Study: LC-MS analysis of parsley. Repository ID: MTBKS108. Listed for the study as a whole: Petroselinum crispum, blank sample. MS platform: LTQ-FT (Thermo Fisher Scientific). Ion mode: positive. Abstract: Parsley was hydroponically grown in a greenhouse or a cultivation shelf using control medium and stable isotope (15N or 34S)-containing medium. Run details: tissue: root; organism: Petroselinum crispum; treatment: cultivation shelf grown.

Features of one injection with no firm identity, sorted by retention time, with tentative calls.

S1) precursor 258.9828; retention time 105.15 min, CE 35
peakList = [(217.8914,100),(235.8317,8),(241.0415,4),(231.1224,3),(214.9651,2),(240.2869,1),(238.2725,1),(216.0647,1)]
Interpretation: Ion formula probably C7H8BrN4O2+. Much of the strong signal is not assigned to this ion.

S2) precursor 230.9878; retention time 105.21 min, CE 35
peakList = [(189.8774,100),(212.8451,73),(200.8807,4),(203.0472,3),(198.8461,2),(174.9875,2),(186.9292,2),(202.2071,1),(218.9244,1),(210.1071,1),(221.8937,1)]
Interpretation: Likely inorganic or metal-containing ion. Estimated probability 0.65. The spectrum may be mixed.

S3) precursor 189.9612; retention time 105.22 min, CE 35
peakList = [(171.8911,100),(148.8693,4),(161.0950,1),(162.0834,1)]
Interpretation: Likely inorganic or metal-containing ion. Estimated probability 0.65. The spectrum may be mixed.

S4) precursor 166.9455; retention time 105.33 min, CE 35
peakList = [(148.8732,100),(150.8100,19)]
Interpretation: Likely inorganic or metal-containing ion. This scan alone may not settle the call. Estimated probability 0.78.

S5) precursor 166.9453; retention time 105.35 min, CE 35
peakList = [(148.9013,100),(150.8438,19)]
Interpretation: Likely inorganic or metal-containing ion. Estimated probability 0.80.

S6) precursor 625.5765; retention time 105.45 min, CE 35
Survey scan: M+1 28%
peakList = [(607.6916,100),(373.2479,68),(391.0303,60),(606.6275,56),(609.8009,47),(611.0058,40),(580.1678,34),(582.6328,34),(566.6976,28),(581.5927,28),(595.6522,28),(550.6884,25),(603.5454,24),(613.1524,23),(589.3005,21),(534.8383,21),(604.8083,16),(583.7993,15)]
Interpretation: Likely inorganic or metal-containing ion. Estimated probability 0.65.

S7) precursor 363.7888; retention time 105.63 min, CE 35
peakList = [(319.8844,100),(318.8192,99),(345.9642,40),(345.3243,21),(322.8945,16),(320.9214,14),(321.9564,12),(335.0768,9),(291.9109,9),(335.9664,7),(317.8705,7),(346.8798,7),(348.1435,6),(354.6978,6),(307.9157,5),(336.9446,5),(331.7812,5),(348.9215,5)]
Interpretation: Likely inorganic or metal-containing ion. Estimated probability 0.65.

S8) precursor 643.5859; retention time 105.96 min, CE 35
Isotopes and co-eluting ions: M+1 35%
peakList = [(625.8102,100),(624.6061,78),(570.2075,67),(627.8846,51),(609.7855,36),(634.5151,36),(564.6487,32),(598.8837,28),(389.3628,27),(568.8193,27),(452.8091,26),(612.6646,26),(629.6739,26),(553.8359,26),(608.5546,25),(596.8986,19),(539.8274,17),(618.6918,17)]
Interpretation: Likely inorganic or metal-containing ion. Estimated probability 0.65.
